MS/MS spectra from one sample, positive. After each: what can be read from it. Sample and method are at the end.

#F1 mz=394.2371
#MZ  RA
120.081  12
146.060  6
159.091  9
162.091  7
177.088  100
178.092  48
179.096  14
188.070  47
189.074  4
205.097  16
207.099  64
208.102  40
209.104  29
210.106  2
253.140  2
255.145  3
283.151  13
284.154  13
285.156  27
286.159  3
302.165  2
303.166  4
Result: Small ions: 159.091 C10H11N2+, 120.081 C8H10N+. Observed at 4.4 min.

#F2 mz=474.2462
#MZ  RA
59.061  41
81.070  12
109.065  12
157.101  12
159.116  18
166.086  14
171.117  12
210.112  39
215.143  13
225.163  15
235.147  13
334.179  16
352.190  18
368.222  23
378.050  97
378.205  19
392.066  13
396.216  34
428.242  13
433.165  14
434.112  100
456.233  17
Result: Neutral losses: CH2O2 to 428.242. Small ions: 171.117 C13H15+, 159.116 C12H15+, 157.101 C12H13+, 109.065 C7H9O+, 81.070 C6H9+, 59.061 C2H7N2+. Observed at 5.1 min.

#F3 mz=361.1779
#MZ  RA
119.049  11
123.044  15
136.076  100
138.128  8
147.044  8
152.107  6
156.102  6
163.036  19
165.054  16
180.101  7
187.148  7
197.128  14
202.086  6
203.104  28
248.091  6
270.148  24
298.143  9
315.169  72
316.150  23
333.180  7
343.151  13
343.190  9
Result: Small ions: 156.102 C8H14NO2+, 152.107 C9H14NO+, 138.128 C9H16N+, 136.076 C8H10NO+, 123.044 C7H7O2+. Often a marker: 136.076 (tyrosine immonium); isomers are possible. Observed at 3.7 min.

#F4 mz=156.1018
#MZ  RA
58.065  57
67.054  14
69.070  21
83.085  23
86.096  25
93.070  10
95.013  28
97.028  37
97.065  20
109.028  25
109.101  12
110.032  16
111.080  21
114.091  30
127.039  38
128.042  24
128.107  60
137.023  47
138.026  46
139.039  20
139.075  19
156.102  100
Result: Likely formula C8H13NO2 ([M+H]+, ion C8H14NO2+). Confidence 0.77. Observed at 4.6 min.
Annotated peaks: 156.102 = C8H14NO2+ (precursor); 139.075 = C8H11O2+ (loss of NH3); 128.107 = C7H14NO+ (loss of CO); 114.091 = C6H12NO+ (loss of C2H2O); 111.080 = C7H11O+ (loss of CH3NO); 97.065 = C6H9O+ (loss of C2H5NO); 97.028 = C5H5O2+ (loss of C3H9N); 93.070 = C7H9+ (loss of CH5NO2); 86.096 = C5H12N+ (loss of C3H2O2); 83.085 = C6H11+ (loss of C2H3NO2); 69.070 = C5H9+ (loss of C3H5NO2); 67.054 = C5H7+ (loss of C3H7NO2); 58.065 = C3H8N+ (loss of C5H6O2)

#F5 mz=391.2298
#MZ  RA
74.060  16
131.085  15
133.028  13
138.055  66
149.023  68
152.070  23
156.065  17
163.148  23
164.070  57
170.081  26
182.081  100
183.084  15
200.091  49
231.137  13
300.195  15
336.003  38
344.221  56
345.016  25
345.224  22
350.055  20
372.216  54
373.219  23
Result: Small ions: 170.081 C8H12NO3+, 163.148 C12H19+, 156.065 C7H10NO3+, 152.070 C8H10NO2+, 138.055 C7H8NO2+, 131.085 C10H11+, 74.060 C3H8NO+. Observed at 5.6 min.

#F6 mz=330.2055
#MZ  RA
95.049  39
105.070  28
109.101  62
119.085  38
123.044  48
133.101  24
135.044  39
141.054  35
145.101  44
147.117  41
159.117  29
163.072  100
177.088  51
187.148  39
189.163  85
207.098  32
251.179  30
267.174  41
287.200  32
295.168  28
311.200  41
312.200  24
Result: Neutral losses: H2O + NH3 to 295.168, HNCO to 287.200. Small ions: 159.117 C12H15+, 147.117 C11H15+, 145.101 C11H13+, 141.054 C7H9O3+, 133.101 C10H13+, 123.044 C7H7O2+, 119.085 C9H11+, 109.101 C8H13+, 105.070 C8H9+, 95.049 C6H7O+. Observed at 3.9 min.

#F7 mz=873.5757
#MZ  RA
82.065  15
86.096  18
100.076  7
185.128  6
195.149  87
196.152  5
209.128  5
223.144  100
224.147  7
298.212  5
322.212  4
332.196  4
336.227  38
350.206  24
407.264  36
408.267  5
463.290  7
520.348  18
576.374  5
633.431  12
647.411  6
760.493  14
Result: Small ions: 100.076 C5H10NO+, 86.096 C5H12N+, 82.065 C5H8N+. Often a marker: 86.096 (leucine or isoleucine immonium); isomers are possible. Observed at 6.4 min.

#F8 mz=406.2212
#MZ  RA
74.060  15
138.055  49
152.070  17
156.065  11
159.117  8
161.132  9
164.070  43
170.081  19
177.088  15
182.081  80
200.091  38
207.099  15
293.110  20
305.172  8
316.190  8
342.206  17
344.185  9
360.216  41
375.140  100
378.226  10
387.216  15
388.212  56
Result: Best ion formula, uncertain: C22H32NO6+. Confidence 0.63. Observed at 4.2 min.
Annotated peaks: 388.212 = C22H30NO5+ (loss of H2O); 378.226 = C21H32NO5+ (loss of CO); 360.216 = C21H30NO4+ (loss of CH2O2); 344.185 = C20H26NO4+ (loss of C2H6O2); 342.206 = C21H28NO3+ (loss of CH2O2 + H2O); 316.190 = C19H26NO3+ (loss of C3H6O3); 200.091 = C9H14NO4+; 182.081 = C9H12NO3+; 170.081 = C8H12NO3+; 164.070 = C9H10NO2+; 161.132 = C12H17+; 159.117 = C12H15+; 156.065 = C7H10NO3+; 152.070 = C8H10NO2+; 138.055 = C7H8NO2+; 74.060 = C3H8NO+

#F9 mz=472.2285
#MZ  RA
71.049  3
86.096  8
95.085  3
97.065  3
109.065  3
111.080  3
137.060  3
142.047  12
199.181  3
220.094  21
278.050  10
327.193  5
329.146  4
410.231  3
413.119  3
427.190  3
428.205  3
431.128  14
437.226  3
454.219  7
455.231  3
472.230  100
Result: Small ions: 137.060 C8H9O2+, 111.080 C7H11O+, 109.065 C7H9O+, 97.065 C6H9O+, 95.085 C7H11+, 86.096 C5H12N+, 71.049 C4H7O+. Often a marker: 86.096 (leucine or isoleucine immonium); isomers are possible. Observed at 3.9 min.

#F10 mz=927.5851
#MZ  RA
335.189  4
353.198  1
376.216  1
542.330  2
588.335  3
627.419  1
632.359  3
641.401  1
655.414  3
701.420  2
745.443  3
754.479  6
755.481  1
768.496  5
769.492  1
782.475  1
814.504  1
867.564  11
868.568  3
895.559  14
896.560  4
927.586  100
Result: Neutral losses: CH4O to 895.559, C2H4O2 to 867.564. Observed at 6.4 min.

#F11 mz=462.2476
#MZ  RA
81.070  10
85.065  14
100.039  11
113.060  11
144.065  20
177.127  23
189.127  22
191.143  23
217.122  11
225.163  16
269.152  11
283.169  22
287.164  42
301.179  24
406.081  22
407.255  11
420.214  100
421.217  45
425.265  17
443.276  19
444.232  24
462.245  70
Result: Small ions: 144.065 C6H10NO3+, 113.060 C6H9O2+, 100.039 C4H6NO2+, 85.065 C5H9O+, 81.070 C6H9+. Observed at 5.6 min.

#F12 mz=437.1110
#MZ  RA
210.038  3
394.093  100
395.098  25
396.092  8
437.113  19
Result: Likely formula C23H23ClO5 ([M+Na]+, ion C23H23ClNaO5+). This ion alone may not settle the call. Confidence 0.81. Observed at 7.5 min.
Annotated peaks: 437.113 = C23H23ClNaO5+ (precursor); 394.093 = C21H20ClNaO4+•

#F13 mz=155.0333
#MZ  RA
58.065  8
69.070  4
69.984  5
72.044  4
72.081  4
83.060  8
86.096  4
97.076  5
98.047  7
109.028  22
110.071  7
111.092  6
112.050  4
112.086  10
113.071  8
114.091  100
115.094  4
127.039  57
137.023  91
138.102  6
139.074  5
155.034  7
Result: Likely formula C7H6O4 ([M+H]+, ion C7H7O4+). Confidence 0.94. Observed at 11.3 min.
Annotated peaks: 155.034 = C7H7O4+ (precursor); 137.023 = C7H5O3+ (loss of H2O); 127.039 = C6H7O3+ (loss of CO); 109.028 = C6H5O2+ (loss of CH2O2)
Chance of each structure for C7H6O4 [M+H]+: Xylaric acid, O=C(O)Cc1coccc1=O: 0.08; 2,3-Dihydroxybenzoic acid, O=C(O)c1cccc(O)c1O: 0.05; 3,7-Dihydroxytropolone, O=c1c(O)cccc(O)c1O: 0.03; not listed: 0.84

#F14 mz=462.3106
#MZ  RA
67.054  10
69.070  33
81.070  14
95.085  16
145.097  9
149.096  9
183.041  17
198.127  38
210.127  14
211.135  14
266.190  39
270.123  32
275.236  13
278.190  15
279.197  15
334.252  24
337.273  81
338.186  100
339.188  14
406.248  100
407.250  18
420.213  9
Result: Likely echinulin, C=CC(C)(C)c1[nH]c2c(CC=C(C)C)cc(CC=C(C)C)cc2c1CC1N=C(O)C(C)N=C1O or a close isomer (C29H39N3O2, [M+H]+). Confidence 0.78. Observed at 6.9 min.
Annotated peaks: 406.248 = C25H32N3O2+ (loss of C4H8); 338.186 = C20H24N3O2+ (loss of C9H16); 337.273 = C19H35N3O2+•; 334.252 = C24H32N+ (loss of C5H8N2O2); 279.197 = C20H25N+•; 278.190 = C20H24N+ (loss of C9H16N2O2); 275.236 = C19H31O+ (loss of C10H9N3O); 270.123 = C15H16N3O2+ (loss of C14H24); 266.190 = C19H24N+ (loss of C10H16N2O2); 211.135 = C15H17N+•; 210.127 = C15H16N+; 198.127 = C14H16N+; 149.096 = C10H13O+; 145.097 = C6H13N2O2+; 95.085 = C7H11+; 81.070 = C6H9+; 69.070 = C5H9+; 67.054 = C5H7+
Chance of each structure for C29H39N3O2 [M+H]+: echinulin, C=CC(C)(C)c1[nH]c2c(CC=C(C)C)cc(CC=C(C)C)cc2c1CC1N=C(O)C(C)N=C1O: 0.42; variecolorin L, C=CC(C)(C)c1[nH]c2ccc(CC=C(C)C)c(CC=C(C)C)c2c1CC1NC(=O)C(C)NC1=O: 0.05; C=CC(C)(C)c1[nH]c2cc(CC=C(C)C)c(CC=C(C)C)cc2c1CC1NC(=O)C(C)NC1=O: 0.04; Arestrictin B, C=CC(C)(C)c1[nH]c2c(CC=C(C)C)c(CC=C(C)C)ccc2c1CC1NC(=O)C(C)NC1=O: 0.04; not listed: 0.45

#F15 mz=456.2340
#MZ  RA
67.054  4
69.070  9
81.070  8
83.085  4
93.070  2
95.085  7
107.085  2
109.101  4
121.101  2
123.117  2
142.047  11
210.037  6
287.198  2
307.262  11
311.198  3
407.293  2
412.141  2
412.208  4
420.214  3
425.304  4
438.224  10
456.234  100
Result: Likely formula C24H35NO6 ([M+Na]+, ion C24H35NNaO6+). Confidence 0.95. Observed at 8.1 min.
Annotated peaks: 456.234 = C24H35NNaO6+ (precursor); 438.224 = C24H33NNaO5+ (loss of H2O); 412.208 = C22H31NNaO5+ (loss of C2H4O); 311.198 = C19H28NaO2+ (loss of C5H7NO4); 287.198 = C17H28NaO2+ (loss of C7H7NO4); 210.037 = C7H9NNaO5+; 142.047 = C4H9NNaO3+; 123.117 = C9H15+; 121.101 = C9H13+; 109.101 = C8H13+; 107.085 = C8H11+; 95.085 = C7H11+; 93.070 = C7H9+; 83.085 = C6H11+; 81.070 = C6H9+; 69.070 = C5H9+; 67.054 = C5H7+

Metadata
Species: Alternaria
MS platform: Q Exactive
Study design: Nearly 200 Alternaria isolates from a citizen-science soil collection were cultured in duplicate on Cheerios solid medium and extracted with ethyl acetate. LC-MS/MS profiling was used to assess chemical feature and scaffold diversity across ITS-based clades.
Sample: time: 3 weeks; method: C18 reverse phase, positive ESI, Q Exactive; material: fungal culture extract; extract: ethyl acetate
Dataset: Chemical and Genetic Fungal Diversity
Keywords: LCMS, ALTERNARIA
